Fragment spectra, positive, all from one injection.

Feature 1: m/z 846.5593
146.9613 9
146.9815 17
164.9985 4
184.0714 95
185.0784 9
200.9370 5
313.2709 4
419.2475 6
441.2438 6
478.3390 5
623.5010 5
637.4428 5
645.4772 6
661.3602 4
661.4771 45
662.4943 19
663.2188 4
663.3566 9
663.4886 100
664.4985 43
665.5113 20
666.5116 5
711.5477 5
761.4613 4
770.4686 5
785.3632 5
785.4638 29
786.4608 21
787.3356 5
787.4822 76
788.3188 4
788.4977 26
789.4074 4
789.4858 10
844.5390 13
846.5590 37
Tentative composition C46H82NNaO9P+. The call may need more than this one scan. (p = 0.68). RT 8.3 min.
Fragment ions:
146.9815 C2H5NaO4P+
184.0714 C9H12O4+•
185.0784 C7H14NaO4+
313.2709 C19H37O3+
663.3566 C34H57NaO9P+
787.4822 C43H73NaO9P+
788.4977 C43H74NaO9P+•
789.4858 C42H73NNaO9P+•
846.5590 precursor

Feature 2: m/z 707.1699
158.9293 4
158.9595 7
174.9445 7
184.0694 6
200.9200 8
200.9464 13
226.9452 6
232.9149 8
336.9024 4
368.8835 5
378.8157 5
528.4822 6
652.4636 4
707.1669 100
Likely siloxane background ion. A better scan would help confirm this. (p = 0.93). RT 8.6 min.

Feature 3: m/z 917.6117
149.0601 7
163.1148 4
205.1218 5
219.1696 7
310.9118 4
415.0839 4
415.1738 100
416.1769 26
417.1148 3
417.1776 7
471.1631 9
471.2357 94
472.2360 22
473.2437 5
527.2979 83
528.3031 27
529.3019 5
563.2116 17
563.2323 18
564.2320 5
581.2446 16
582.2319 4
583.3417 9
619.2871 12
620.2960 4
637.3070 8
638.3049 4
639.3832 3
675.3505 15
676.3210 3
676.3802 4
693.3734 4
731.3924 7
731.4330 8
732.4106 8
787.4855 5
[M+H]+ of C56H84O10; best candidate, uncertain: CC(C)(C)c1cc(CCC(=O)OCC(CO)(COC(=O)CCc2cc(C(C)(C)C)c(O)c(C(C)(C)C)c2)COC(=O)CCc2cc(C(C)(C)C)c(O)c(C(C)(C)C)c2)cc(C(C)(C)C)c1O. A better scan would help confirm this. (p = 0.68). RT 8.6 min.
Fragment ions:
149.0601 C9H9O2+
205.1218 C13H17O2+
415.1738 C23H27O7+
471.1631 C25H27O9+
471.2357 C27H35O7+
472.2360 C34H32O2+•
473.2437 C34H33O2+
527.2979 C31H43O7+
583.3417 C38H47O5+
619.2871 C36H43O9+
675.3505 C40H51O9+
Candidates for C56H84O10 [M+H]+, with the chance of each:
0.68 CC(C)(C)c1cc(CCC(=O)OCC(CO)(COC(=O)CCc2cc(C(C)(C)C)c(O)c(C(C)(C)C)c2)COC(=O)CCc2cc(C(C)(C)C)c(O)c(C(C)(C)C)c2)cc(C(C)(C)C)c1O
0.32 not listed

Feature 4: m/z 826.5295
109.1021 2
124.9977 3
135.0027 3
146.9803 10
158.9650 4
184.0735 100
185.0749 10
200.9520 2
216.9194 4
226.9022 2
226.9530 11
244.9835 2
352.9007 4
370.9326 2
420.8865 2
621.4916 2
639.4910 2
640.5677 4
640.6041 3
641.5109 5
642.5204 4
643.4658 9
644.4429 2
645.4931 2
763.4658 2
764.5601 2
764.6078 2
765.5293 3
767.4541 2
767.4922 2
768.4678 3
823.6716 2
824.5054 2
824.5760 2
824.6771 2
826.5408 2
Tentative composition C46H78NNaO8P+. Another ion of the same compound would help confirm this. (p = 0.69). RT 8.7 min.
Fragment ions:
146.9803 C2H5NaO4P+
826.5408 precursor

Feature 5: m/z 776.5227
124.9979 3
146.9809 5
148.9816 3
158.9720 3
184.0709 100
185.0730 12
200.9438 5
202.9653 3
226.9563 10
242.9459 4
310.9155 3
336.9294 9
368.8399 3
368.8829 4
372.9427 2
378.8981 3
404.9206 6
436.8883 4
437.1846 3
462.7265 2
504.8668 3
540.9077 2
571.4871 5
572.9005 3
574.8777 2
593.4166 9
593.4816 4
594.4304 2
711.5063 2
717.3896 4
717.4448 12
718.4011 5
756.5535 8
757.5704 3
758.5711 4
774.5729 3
Tentative composition C44H75NO8P+. RT 8.8 min.

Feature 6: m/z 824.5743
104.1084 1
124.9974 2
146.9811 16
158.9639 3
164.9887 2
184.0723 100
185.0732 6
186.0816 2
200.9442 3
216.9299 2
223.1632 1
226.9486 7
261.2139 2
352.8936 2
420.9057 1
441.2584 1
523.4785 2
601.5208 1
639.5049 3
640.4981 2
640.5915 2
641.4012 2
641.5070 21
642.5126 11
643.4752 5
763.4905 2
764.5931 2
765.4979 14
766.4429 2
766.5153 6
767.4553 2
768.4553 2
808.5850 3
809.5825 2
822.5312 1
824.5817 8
Tentative composition C44H84NNaO9P+. (p = 0.54). RT 8.9 min.
Fragment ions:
146.9811 C2H5NaO4P+
765.4979 C41H75NaO9P+
824.5817 precursor

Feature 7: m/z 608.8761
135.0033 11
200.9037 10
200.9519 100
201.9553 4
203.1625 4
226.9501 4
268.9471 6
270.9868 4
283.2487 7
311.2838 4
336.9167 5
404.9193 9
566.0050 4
Likely inorganic or metal-containing ion. (p = 0.80). RT 8.9 min.

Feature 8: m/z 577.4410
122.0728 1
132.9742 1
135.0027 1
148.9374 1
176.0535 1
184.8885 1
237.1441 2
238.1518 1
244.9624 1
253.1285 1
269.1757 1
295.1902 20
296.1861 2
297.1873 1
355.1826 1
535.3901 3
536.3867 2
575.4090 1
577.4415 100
Tentative formulas, best first: C30H61N2O8+ 0.11. RT 9.1 min.

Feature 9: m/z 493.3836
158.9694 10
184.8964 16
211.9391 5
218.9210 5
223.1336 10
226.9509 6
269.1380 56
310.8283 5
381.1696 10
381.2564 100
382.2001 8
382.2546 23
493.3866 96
Tentative formulas, best first: C25H53N2O7+ 0.13. RT 9.1 min.

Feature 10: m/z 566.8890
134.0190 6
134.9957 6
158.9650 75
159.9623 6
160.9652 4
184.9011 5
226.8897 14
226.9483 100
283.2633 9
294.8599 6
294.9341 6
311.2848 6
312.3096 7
Likely inorganic or metal-containing ion. A better scan would help confirm this. (p = 0.75). RT 9.2 min.

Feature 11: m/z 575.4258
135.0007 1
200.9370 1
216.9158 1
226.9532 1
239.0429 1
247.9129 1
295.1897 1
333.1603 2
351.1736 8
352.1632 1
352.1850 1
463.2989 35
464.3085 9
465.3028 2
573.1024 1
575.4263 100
Likely formula C33H60O6 ([M+Na]+, ion C33H60NaO6+). A better scan would help confirm this. (p = 0.72). RT 9.3 min.
Fragment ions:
463.2989 C25H44NaO6+
575.4263 precursor
Candidates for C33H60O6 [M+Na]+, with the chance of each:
0.22 tris(2-ethylhexyl) cyclohexane-1,2,4-tricarboxylate, CCCCC(CC)COC(=O)C1CCC(C(=O)OCC(CC)CCCC)C(C(=O)OCC(CC)CCCC)C1
0.07 tris(2-ethylhexyl) cyclohexane-1,3,5-tricarboxylate, CCCCC(CC)COC(=O)C1CC(C(=O)OCC(CC)CCCC)CC(C(=O)OCC(CC)CCCC)C1
0.03 tris(2-ethylhexyl) cyclohexane-1,2,3-tricarboxylate, CCCCC(CC)COC(=O)C1CCCC(C(=O)OCC(CC)CCCC)C1C(=O)OCC(CC)CCCC
0.68 not listed

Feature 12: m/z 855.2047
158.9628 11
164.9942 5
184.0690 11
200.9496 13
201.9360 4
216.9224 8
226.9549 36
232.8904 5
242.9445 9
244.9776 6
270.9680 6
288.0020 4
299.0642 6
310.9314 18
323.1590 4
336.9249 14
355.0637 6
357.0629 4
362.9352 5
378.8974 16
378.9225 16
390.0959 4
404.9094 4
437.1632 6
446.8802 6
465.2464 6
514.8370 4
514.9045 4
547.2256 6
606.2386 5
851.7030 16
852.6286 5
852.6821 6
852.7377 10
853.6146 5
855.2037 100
Tentative composition C42H40NaO18+. A better scan would help confirm this. RT 9.3 min.

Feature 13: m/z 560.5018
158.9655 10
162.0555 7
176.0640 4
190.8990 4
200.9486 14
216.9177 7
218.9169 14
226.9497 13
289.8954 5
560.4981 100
Likely inorganic or metal-containing ion. (p = 0.80). RT 9.4 min.

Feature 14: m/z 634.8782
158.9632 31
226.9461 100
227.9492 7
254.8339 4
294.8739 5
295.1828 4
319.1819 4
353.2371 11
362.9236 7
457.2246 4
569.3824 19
Likely inorganic or metal-containing ion. A better scan would help confirm this. (p = 0.78). RT 9.4 min.

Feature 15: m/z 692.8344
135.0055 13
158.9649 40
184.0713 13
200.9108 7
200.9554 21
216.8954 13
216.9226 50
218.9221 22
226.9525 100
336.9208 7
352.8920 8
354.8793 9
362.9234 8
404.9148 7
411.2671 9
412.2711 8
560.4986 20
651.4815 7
Likely inorganic or metal-containing ion. (p = 0.80). RT 9.4 min.

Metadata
Source given for the study: animalia
MS platform: maXis
Preparation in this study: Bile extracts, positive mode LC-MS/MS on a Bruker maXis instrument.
Method: positive mode LC-MS/MS, maXis
Material: bile
Study: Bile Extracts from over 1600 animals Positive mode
